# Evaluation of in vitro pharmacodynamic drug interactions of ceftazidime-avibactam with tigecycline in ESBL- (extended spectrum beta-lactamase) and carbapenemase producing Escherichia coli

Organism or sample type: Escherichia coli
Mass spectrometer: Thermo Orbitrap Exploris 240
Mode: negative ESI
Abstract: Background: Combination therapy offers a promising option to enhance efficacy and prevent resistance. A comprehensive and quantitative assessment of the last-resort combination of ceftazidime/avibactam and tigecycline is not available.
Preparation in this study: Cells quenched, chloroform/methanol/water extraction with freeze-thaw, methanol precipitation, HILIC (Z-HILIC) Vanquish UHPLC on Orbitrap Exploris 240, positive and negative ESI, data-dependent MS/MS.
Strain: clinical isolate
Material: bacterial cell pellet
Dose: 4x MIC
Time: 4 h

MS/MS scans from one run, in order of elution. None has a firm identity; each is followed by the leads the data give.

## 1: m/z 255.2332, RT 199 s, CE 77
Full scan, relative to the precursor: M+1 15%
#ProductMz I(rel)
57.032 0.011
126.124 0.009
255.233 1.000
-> Composition C16H31O2-; not identified further. This scan alone may not settle the call.

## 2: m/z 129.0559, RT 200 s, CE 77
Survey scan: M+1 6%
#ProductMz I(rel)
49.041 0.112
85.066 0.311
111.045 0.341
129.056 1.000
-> Neutral losses: H2O to 111.045, CO2 to 85.066. Fragments: 111.045 C6H7O2-, 85.066 C5H9O-. Ion C6H9O3-, likely [M-H]- of C6H10O3; structure open.
Ranked candidates for C6H10O3 [M-H]-: 3-Oxohexanoic acid, CCCC(=O)CC(=O)O, p=0.26; 6-Oxohexanoic acid, O=CCCCCC(=O)O, p=0.09; 4-methyl-3-oxopentanoic acid, CC(C)C(=O)CC(=O)O, p=0.08; other, p=0.57

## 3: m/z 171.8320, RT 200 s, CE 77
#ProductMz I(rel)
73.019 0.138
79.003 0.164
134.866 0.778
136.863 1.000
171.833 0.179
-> Likely inorganic or metal-containing ion.

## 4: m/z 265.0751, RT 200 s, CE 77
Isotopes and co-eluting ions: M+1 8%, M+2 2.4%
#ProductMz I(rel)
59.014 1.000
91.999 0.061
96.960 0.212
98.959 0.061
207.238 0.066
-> Ion formula probably C10H17O6S-.

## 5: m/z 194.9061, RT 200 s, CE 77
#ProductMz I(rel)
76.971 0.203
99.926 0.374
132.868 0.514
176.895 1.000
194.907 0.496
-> Likely inorganic or metal-containing ion.

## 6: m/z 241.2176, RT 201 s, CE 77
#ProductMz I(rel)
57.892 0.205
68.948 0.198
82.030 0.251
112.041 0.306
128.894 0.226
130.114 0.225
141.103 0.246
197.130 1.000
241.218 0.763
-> Ion formula probably C15H29O2-. Much of the strong signal is not assigned to this ion. The spectrum may be mixed.

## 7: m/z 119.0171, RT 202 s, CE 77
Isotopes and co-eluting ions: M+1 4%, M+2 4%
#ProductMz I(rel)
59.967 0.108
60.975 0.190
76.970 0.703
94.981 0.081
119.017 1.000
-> Neutral losses: C3H6 to 76.970. Fragments: 76.970 CHO2S-, 60.975 CHOS-. Ion formula probably C4H7O2S-. Likely class: Sulfonyls.

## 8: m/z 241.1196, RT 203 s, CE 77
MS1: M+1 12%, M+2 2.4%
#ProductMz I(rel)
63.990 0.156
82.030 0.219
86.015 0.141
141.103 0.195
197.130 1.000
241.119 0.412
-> Neutral losses: CO2 to 197.130. Peaks explained: 197.130 C10H17N2O2-, 141.103 C7H13N2O-, 82.030 C4H4NO-. Ion C11H17N2O4-, likely [M-H]- of C11H18N2O4; structure open. Likely class: Carboxylic acids and derivatives.
Ranked candidates for C11H18N2O4 [M-H]-: PyroglutamylIsoleucine, CCC(C)C(NC(=O)C1CCC(=O)N1)C(=O)O, p=0.30; Pyroglutamylleucine, CC(C)CC(NC(=O)C1CCC(=O)N1)C(=O)O, p=0.22; CC=C(NC(=O)C(NC=O)C(C)CC)C(=O)O (in silico), p=0.05; other, p=0.43

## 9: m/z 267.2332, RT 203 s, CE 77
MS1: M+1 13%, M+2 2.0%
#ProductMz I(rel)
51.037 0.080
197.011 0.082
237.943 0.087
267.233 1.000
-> Ion formula probably C17H31O2-.

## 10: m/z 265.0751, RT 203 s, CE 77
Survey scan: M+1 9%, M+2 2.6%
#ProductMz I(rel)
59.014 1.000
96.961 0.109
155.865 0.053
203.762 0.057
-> Ion C10H17O6S-, likely [M-H]- of C10H18O6S; structure open. This scan alone may not settle the call.

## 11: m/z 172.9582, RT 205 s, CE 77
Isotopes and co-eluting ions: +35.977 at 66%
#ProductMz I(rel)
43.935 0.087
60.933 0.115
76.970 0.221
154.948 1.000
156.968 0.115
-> Neutral losses: H2O to 154.948. Composition C2H5O5S2-; not identified further. This scan alone may not settle the call.

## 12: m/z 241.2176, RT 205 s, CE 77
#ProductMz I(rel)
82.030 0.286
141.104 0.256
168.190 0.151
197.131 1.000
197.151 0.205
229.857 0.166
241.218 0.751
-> Ion formula probably C15H29O2-. Much of the strong signal is not assigned to this ion. The spectrum may be mixed.

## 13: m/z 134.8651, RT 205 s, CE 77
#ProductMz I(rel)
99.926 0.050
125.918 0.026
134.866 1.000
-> Likely inorganic or metal-containing ion. This scan alone may not settle the call. The spectrum may be mixed.

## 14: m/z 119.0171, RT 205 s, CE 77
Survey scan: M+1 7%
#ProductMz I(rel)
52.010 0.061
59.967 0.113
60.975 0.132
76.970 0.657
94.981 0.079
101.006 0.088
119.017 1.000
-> Neutral losses: H2O to 101.006, C3H6 to 76.970. Main product ions: 101.006 C4H5OS-, 76.970 CHO2S-, 60.975 CHOS-. Ion formula probably C4H7O2S-. Likely class: Sulfonyls.

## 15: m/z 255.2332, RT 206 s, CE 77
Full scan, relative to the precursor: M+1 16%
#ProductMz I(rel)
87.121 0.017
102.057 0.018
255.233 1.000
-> Composition C16H31O2-; not identified further. This scan alone may not settle the call.

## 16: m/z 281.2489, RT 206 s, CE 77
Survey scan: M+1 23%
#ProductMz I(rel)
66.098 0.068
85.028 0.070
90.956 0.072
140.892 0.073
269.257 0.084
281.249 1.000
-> Ion C18H33O2-, likely [M-H]- of C18H34O2; structure open.

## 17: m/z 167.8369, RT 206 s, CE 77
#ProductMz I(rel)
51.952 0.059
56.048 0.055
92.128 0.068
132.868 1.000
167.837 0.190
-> Likely inorganic or metal-containing ion.

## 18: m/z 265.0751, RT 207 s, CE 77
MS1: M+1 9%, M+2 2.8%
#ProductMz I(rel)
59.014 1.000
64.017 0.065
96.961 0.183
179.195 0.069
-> Main product ions: 96.961 HO4S-, 59.014 C2H3O2-. Ion formula probably C10H17O6S-.

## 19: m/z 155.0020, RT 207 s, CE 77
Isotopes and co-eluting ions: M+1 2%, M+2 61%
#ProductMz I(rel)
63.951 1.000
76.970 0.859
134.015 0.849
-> Ion formula probably C3H7O5S-.

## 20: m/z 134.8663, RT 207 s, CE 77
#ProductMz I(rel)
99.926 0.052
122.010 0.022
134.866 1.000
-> Likely inorganic or metal-containing ion. This scan alone may not settle the call. The spectrum may be mixed.

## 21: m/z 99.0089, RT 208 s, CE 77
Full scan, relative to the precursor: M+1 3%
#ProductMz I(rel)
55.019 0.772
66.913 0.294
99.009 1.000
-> Neutral losses: CO2 to 55.019. Ion C4H3O3-, likely [M-H]- of C4H4O3; structure open. This scan alone may not settle the call.
Ranked candidates for C4H4O3 [M-H]-: Succinic anhydride, O=C1CCC(=O)O1, p=0.31; other, p=0.69

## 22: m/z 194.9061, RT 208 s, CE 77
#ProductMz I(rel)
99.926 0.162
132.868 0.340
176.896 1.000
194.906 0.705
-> Likely inorganic or metal-containing ion. This scan alone may not settle the call.
